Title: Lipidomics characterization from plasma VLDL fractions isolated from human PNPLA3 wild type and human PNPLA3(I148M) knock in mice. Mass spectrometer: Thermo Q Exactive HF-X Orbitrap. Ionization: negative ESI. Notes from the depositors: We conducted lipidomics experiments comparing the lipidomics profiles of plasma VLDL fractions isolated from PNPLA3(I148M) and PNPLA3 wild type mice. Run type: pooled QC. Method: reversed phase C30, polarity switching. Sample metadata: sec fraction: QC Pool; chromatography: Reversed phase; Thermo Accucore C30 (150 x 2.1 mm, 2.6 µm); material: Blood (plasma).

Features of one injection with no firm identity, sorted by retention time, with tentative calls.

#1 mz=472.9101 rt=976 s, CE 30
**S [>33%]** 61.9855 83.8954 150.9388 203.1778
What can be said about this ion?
Reads as inorganic or metal-containing ion. Estimated probability 0.65. The spectrum may be mixed.

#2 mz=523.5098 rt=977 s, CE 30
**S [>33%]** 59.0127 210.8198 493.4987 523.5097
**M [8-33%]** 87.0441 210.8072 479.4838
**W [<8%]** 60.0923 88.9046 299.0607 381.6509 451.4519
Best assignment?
The ion is C34H67O3-.

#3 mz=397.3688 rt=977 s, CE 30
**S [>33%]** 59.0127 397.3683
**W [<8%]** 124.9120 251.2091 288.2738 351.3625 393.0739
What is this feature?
Tentative composition C25H49O3-.

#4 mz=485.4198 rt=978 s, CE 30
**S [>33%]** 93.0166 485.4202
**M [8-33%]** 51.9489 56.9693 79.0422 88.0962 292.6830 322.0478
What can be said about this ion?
Tentative composition C29H57O5-. Another ion of the same compound would help confirm this. The spectrum may be mixed.

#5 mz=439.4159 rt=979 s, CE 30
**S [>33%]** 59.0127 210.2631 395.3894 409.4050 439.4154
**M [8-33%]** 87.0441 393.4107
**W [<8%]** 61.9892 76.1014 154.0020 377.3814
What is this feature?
The ion is C28H55O3-.

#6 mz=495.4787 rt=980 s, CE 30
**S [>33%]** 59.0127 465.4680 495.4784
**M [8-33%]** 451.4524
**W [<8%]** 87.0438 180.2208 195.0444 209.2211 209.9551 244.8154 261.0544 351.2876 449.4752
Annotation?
The ion is C32H63O3-.

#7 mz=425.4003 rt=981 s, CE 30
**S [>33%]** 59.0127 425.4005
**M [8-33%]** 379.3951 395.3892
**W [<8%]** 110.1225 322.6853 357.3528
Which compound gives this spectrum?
The ion is C27H53O3-.

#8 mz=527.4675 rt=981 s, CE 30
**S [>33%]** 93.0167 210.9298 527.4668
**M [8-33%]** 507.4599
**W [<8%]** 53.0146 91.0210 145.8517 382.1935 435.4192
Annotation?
Tentative composition C32H63O5-. Another ion of the same compound would help confirm this.
